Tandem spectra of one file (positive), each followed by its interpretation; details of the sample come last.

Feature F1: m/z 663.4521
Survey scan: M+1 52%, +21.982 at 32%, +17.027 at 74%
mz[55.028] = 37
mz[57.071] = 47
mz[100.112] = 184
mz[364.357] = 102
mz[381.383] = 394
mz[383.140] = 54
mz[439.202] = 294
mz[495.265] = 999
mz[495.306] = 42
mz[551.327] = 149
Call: Tentative composition C42H64O4P+. A better scan would help confirm this. Observed at 13.8 min. Collision energy 30.

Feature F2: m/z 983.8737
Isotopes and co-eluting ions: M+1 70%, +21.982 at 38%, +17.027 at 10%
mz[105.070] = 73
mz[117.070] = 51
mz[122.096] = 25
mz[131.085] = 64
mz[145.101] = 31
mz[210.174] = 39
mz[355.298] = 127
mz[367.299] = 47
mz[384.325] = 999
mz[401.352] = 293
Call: Small ions: 131.085 C10H11+, 117.070 C9H9+, 105.070 C8H9+. No confident formula. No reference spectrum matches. Observed at 13.8 min. Collision energy 30.

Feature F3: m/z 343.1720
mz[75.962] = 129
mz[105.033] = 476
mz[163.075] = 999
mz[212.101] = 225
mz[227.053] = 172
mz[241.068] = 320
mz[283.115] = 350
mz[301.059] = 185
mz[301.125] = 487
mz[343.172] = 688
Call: Mass differences fit C3H6 to 301.125. No confident formula. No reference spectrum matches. Observed at 13.7 min. Collision energy 30.

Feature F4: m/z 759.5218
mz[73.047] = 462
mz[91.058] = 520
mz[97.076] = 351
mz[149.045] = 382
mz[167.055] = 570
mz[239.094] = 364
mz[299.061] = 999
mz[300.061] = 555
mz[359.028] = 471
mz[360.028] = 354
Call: Small ions: 149.045 C5H9O5+, 97.076 C5H9N2+. No confident formula. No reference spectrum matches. The spectrum may be mixed. Observed at 13.8 min. Collision energy 30.

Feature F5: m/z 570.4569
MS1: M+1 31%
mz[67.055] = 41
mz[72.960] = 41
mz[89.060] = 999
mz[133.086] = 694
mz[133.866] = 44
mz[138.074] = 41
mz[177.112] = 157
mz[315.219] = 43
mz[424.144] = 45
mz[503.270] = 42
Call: Tentative composition C29H64NO9+. The call may need more than this one scan. Observed at 13.8 min. Collision energy 30.
Peak formulas, by exact mass: 177.112 = C8H17O4+; 133.086 = C6H13O3+; 89.060 = C4H9O2+; 67.055 = C5H7+

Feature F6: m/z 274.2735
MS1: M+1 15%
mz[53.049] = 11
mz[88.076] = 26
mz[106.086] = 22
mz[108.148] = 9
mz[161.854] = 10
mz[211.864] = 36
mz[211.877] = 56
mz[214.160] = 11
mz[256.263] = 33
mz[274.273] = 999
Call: Ion formula C16H36NO2+; adduct and structure open. Observed at 13.7 min. Collision energy 30.

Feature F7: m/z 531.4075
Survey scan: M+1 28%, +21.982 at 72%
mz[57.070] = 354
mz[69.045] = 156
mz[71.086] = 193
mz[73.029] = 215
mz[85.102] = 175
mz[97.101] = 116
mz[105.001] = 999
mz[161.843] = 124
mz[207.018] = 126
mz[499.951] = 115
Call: Tentative composition C30H59O5S+. Observed at 13.8 min. Collision energy 30.
Ranked candidates for C30H58O5S [M+H]+: Didodecyl 3,3'-sulphinylbispropionate, CCCCCCCCCCCCOC(=O)CC[S+]([O-])CCC(=O)OCCCCCCCCCCCC, p=0.14; CCCCCCCCCCCCOC(=O)CCSCCC(=O)OCCCCCCCCCCCCO (in silico), p=0.03; something else, p=0.83
Peak formulas, by exact mass: 105.001 = C3H5O2S+; 97.101 = C7H13+; 85.102 = C6H13+; 73.029 = C3H5O2+; 71.086 = C5H11+; 57.070 = C4H9+

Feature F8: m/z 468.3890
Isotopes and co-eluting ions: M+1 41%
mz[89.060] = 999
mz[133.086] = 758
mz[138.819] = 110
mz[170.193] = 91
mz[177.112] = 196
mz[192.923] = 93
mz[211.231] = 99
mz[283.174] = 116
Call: Likely formula C24H50O7 ([M+NH4]+, ion C24H54NO7+). Likely class: Organooxygen compounds. Observed at 13.9 min. Collision energy 30.
Ranked candidates for C24H50O7 [M+NH4]+: Hexaethylene glycol monododecyl ether, CCCCCCCCCCCCOCCOCCOCCOCCOCCOCCO, p=0.09; CCCCCCCCCCC(C)OCCOCCOCCOCCOCCOCCO (in silico), p=0.05; CCCCCCCC(CCCC)OCCOCCOCCOCCOCCOCCO, p=0.04; something else, p=0.82

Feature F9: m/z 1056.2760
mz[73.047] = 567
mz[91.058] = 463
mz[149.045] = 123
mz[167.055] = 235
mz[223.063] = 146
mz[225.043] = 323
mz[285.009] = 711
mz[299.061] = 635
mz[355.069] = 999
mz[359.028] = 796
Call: Likely siloxane background ion. Observed at 13.9 min. Collision energy 30.

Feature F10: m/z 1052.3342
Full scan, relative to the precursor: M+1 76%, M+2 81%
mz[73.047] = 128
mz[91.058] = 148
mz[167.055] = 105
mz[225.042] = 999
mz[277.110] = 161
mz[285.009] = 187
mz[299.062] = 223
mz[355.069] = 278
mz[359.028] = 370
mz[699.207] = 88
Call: Likely siloxane background ion. Observed at 13.8 min. Collision energy 30.

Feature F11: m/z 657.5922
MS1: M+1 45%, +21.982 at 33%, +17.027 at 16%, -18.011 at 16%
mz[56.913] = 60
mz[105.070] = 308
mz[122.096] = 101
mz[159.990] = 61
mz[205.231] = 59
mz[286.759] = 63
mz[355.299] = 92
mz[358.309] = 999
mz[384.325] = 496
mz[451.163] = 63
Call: Tentative composition C42H77N2O3+. Observed at 13.9 min. Collision energy 30.

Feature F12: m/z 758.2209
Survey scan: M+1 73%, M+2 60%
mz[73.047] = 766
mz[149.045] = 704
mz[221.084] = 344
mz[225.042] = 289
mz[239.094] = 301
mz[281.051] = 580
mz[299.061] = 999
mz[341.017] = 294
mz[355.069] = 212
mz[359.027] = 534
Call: Small ions: 149.045 C5H9O5+. No confident formula. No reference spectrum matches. Observed at 13.7 min. Collision energy 30.

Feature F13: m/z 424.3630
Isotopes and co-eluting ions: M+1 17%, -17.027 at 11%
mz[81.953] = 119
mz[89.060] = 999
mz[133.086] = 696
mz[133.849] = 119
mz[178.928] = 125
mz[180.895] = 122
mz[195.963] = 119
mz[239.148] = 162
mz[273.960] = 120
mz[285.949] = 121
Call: [M+NH4]+ of C22H46O6; a weak lead is Laureth-5, CCCCCCCCCCCCOCCOCCOCCOCCOCCO or something close to it. Observed at 13.9 min. Collision energy 30.
Ranked candidates for C22H46O6 [M+NH4]+: Laureth-5, CCCCCCCCCCCCOCCOCCOCCOCCOCCO, p=0.57; CCCCCCCOCCOCCOCCOCCOCCOCCCCC, p=0.03; something else, p=0.40
Peak formulas, by exact mass: 239.148 = C10H23O6+

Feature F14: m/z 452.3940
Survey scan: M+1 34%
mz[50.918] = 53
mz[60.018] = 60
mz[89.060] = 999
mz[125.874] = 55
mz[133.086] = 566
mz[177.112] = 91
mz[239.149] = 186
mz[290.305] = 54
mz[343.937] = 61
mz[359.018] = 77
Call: [M+NH4]+ of C24H50O6; a weak lead is CCCCCCCCCCCCCCOCCOCCOCCOCCOCCO or something close to it. Likely class: Organooxygen compounds. Observed at 13.9 min. Collision energy 30.
Ranked candidates for C24H50O6 [M+NH4]+: CCCCCCCCCCCCCCOCCOCCOCCOCCOCCO, p=0.42; something else, p=0.58
Peak formulas, by exact mass: 239.149 = C10H23O6+

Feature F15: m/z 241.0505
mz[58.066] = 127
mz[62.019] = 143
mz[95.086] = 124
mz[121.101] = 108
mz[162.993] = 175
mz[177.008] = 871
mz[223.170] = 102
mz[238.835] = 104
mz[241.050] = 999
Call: No confident formula. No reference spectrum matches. Observed at 13.8 min. Collision energy 30.

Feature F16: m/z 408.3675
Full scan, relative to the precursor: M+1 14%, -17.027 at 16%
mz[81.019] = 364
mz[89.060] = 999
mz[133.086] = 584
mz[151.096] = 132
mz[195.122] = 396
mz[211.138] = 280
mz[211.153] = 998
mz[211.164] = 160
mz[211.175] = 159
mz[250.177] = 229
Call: [M+NH4]+ of C22H46O5; a weak lead is 2-[2-[2-(2-tetradecoxyethoxy)ethoxy]ethoxy]ethanol, CCCCCCCCCCCCCCOCCOCCOCCOCCO or something close to it. Likely class: Organooxygen compounds. A better scan would help confirm this. Observed at 13.8 min. Collision energy 30.
Ranked candidates for C22H46O5 [M+NH4]+: 2-[2-[2-(2-tetradecoxyethoxy)ethoxy]ethoxy]ethanol, CCCCCCCCCCCCCCOCCOCCOCCOCCO, p=0.59; something else, p=0.41
Peak formulas, by exact mass: 195.122 = C8H19O5+; 151.096 = C6H15O4+; 81.019 = CH5O4+

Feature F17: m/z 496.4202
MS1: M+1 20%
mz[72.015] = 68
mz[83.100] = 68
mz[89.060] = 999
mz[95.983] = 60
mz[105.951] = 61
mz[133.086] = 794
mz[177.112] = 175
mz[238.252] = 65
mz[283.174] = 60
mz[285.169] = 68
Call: Likely formula C26H54O7 ([M+NH4]+, ion C26H58NO7+). Observed at 13.8 min. Collision energy 30.
Ranked candidates for C26H54O7 [M+NH4]+: 3,6,9,12,15,18-Hexaoxadotriacontan-1-ol, CCCCCCCCCCCCCCOCCOCCOCCOCCOCCOCCO, p=0.30; CCCCCCCCCCCCC(C)OCCOCCOCCOCCOCCOCCO (in silico), p=0.07; something else, p=0.63

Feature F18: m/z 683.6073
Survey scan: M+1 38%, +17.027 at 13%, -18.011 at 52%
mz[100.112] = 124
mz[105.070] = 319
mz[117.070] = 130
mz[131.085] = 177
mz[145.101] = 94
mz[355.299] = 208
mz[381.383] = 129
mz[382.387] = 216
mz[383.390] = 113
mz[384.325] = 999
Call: Small ions: 145.101 C11H13+, 131.085 C10H11+, 117.070 C9H9+, 105.070 C8H9+, 100.112 C6H14N+. No confident formula. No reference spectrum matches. Observed at 13.9 min. Collision energy 30.

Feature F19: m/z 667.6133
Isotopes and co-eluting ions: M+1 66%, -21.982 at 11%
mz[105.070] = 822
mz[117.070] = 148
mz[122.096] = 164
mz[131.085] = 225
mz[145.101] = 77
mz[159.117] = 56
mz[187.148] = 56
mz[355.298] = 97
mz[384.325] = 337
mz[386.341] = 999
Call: Small ions: 159.117 C12H15+, 145.101 C11H13+, 131.085 C10H11+, 122.096 C8H12N+, 117.070 C9H9+, 105.070 C8H9+. No confident formula. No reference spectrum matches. Observed at 13.9 min. Collision energy 30.

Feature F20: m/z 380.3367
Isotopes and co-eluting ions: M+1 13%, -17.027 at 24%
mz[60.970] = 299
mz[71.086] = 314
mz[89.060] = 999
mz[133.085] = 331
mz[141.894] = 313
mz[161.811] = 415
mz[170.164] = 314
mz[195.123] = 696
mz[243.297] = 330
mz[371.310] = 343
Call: Likely 3,6,9,12-Tetraoxatetracosan-1-ol, CCCCCCCCCCCCOCCOCCOCCOCCO or a close isomer (C20H42O5, [M+NH4]+). Much of the strong signal is not assigned to this ion. Observed at 13.9 min. Collision energy 30.

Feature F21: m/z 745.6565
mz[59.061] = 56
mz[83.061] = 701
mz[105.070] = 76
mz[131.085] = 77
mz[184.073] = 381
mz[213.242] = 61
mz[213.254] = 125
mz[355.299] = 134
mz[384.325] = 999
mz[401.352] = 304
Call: Small ions: 131.085 C10H11+, 105.070 C8H9+, 83.061 C4H7N2+. Ranked ion formulas (unconfirmed): C43H90N2O5P+ 0.12. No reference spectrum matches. Observed at 13.8 min. Collision energy 30.

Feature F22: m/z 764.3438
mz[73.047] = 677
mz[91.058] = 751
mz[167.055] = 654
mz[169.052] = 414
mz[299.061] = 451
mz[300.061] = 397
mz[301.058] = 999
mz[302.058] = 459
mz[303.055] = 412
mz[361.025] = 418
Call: No confident formula. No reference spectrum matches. Observed at 13.7 min. Collision energy 30.

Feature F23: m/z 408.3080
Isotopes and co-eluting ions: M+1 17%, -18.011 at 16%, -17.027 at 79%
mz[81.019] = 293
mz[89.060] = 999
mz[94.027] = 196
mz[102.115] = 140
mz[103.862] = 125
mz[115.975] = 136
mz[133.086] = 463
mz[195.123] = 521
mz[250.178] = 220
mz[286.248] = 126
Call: Small ions: 133.086 C6H13O3+, 89.060 C4H9O2+. Often a marker: 133.086 (polyethylene glycol unit), 89.060 (polyethylene glycol unit); isomers are possible. No confident formula. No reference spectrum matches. Observed at 13.8 min. Collision energy 30.

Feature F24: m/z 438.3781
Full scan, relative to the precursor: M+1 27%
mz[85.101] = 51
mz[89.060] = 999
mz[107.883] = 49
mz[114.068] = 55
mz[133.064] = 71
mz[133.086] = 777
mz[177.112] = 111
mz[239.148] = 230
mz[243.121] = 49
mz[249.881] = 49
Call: Likely formula C23H48O6 ([M+NH4]+, ion C23H52NO6+). Likely class: Organooxygen compounds. Observed at 13.8 min. Collision energy 30.
Ranked candidates for C23H48O6 [M+NH4]+: 2-[2-[2-[2-(2-tridecoxyethoxy)ethoxy]ethoxy]ethoxy]ethanol, CCCCCCCCCCCCCOCCOCCOCCOCCOCCO, p=0.13; CCCCCCCCCCCC(C)OCCOCCOCCOCCOCCO (in silico), p=0.08; CCCCCCCC(CCCCC)OCCOCCOCCOCCOCCO, p=0.03; something else, p=0.76
Peak formulas, by exact mass: 133.064 = C9H9O+; 85.101 = C6H13+

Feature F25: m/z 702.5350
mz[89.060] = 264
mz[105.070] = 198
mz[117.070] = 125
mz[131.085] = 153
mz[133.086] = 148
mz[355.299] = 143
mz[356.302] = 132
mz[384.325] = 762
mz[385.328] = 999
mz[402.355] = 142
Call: Tentative composition C35H76NO12+. The call may need more than this one scan. The spectrum may be mixed. Observed at 13.7 min. Collision energy 30.
Ranked candidates for C35H72O12 [M+NH4]+: CCCCCCCCCCCCCOCCOCCOCCOCCOCCOCCOCCOCCOCCOCCOCCO, p=0.33; something else, p=0.67
Peak formulas, by exact mass: 355.299 = C25H39O+; 133.086 = C6H13O3+; 131.085 = C10H11+; 117.070 = C9H9+; 105.070 = C8H9+; 89.060 = C4H9O2+

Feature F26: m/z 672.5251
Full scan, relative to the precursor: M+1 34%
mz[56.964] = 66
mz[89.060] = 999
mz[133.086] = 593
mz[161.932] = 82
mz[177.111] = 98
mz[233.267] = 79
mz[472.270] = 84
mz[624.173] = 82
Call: Likely formula C34H70O11 ([M+NH4]+, ion C34H74NO11+). Likely class: Organooxygen compounds. Observed at 13.8 min. Collision energy 30.
Ranked candidates for C34H70O11 [M+NH4]+: CCCCCCCCCCCCCCOCCOCCOCCOCCOCCOCCOCCOCCOCCOCCO, p=0.28; CCCCCCCCCCCCC(C)OCCOCCOCCOCCOCCOCCOCCOCCOCCOCCO (in silico), p=0.05; something else, p=0.67
Peak formulas, by exact mass: 177.111 = C8H17O4+; 133.086 = C6H13O3+; 89.060 = C4H9O2+

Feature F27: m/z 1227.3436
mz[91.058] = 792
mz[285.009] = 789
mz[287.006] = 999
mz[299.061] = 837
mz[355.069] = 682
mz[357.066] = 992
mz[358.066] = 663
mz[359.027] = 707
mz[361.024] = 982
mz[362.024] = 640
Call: No confident formula. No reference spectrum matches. Observed at 13.9 min. Collision energy 30.

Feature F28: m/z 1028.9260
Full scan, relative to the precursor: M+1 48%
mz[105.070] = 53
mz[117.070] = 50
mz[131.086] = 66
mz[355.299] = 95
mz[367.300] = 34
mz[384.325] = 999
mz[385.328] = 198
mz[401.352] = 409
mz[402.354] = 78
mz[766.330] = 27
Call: Small ions: 131.086 C10H11+, 105.070 C8H9+. No confident formula. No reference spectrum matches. Observed at 13.9 min. Collision energy 30.

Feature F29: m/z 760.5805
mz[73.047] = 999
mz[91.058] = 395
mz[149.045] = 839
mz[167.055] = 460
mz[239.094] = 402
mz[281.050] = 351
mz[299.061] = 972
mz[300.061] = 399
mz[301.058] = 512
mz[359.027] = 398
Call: Small ions: 149.045 C5H9O5+. No confident formula. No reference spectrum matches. The spectrum may be mixed. Observed at 13.8 min. Collision energy 30.

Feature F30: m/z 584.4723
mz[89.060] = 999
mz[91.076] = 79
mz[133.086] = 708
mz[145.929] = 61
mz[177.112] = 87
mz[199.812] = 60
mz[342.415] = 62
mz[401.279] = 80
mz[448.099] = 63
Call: [M+NH4]+ of C30H62O9; a weak lead is CCCCCCCCCCCCCCOCCOCCOCCOCCOCCOCCOCCOCCO or something close to it. Likely class: Organooxygen compounds. Observed at 13.7 min. Collision energy 30.
Ranked candidates for C30H62O9 [M+NH4]+: CCCCCCCCCCCCCCOCCOCCOCCOCCOCCOCCOCCOCCO, p=0.45; something else, p=0.55
Peak formulas, by exact mass: 177.112 = C8H17O4+; 133.086 = C6H13O3+; 91.076 = C4H11O2+; 89.060 = C4H9O2+

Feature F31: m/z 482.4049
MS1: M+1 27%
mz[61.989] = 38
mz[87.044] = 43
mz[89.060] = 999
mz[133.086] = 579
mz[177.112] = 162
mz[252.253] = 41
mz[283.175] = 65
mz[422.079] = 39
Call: Likely formula C25H52O7 ([M+NH4]+, ion C25H56NO7+). Likely class: Organooxygen compounds. Observed at 13.8 min. Collision energy 30.
Ranked candidates for C25H52O7 [M+NH4]+: CCCCCCCCCCCCCOCCOCCOCCOCCOCCOCCO, p=0.27; CCCCCCCCCCCC(C)OCCOCCOCCOCCOCCOCCO (in silico), p=0.08; something else, p=0.65
Peak formulas, by exact mass: 283.175 = C12H27O7+; 87.044 = C4H7O2+

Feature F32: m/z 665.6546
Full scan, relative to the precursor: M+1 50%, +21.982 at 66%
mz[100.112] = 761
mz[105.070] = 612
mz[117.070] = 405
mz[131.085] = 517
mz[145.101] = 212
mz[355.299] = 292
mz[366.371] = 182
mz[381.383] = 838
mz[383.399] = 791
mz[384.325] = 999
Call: Likely formula C42H84N2O3 ([M+H]+, ion C42H85N2O3+). Observed at 13.8 min. Collision energy 30.
Ranked candidates for C42H84N2O3 [M+H]+: CCCCCCCCCCCCCCCCCC(=O)NCCCCCCNC(=O)CCCCCCCCCCC(O)CCCCCC (in silico), p=0.11; something else, p=0.89
Peak formulas, by exact mass: 383.399 = C24H51N2O+; 355.299 = C25H39O+; 145.101 = C11H13+; 131.085 = C10H11+; 117.070 = C9H9+; 105.070 = C8H9+; 100.112 = C6H14N+

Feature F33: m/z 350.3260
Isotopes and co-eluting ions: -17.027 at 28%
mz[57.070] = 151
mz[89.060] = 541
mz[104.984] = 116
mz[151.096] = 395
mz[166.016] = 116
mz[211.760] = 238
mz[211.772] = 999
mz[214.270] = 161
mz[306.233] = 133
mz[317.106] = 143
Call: Ion formula C19H44NO4+; adduct and structure open. Much of the strong signal is not assigned to this ion. Observed at 13.8 min. Collision energy 30.

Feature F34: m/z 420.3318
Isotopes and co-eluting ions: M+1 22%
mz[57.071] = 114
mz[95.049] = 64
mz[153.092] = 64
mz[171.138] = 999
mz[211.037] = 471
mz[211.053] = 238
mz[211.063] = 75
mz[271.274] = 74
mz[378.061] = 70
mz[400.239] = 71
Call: [M+NH4]+ of C22H42O6; a weak lead is Triethylene glycol bis(2-ethylhexanoate), CCCCC(CC)C(=O)OCCOCCOCCOC(=O)C(CC)CCCC or something close to it. A better scan would help confirm this. Observed at 13.8 min. Collision energy 30.
Ranked candidates for C22H42O6 [M+NH4]+: Triethylene glycol bis(2-ethylhexanoate), CCCCC(CC)C(=O)OCCOCCOCCOC(=O)C(CC)CCCC, p=0.41; 2-[2-(2-octanoyloxyethoxy)ethoxy]ethyl octanoate, CCCCCCCC(=O)OCCOCCOCCOC(=O)CCCCCCC, p=0.03; CCCC(CCC)C(=O)OCCOCCOCCOC(=O)C(CCC)CCC (in silico), p=0.03; something else, p=0.53
Peak formulas, by exact mass: 171.138 = C10H19O2+; 153.092 = C9H13O2+; 95.049 = C6H7O+; 57.071 = C4H9+

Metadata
Mass spectrometer: Thermo Q Exactive HF-X Orbitrap
Study design: Lipidomics of plasma lipoprotein fractions separated by size exclusion chromatography from transgenic mice carrying human PNPLA3 I148M or wild-type PNPLA3. The aim is to compare triglyceride abundance across VLDL fractions to assess VLDL secretion differences.
Method: reversed phase C30, polarity switching
Run type: pooled QC
Sample: sample source: Plasma VLDL Fraction; sec fraction: QC Pool; material: Blood (plasma)
Data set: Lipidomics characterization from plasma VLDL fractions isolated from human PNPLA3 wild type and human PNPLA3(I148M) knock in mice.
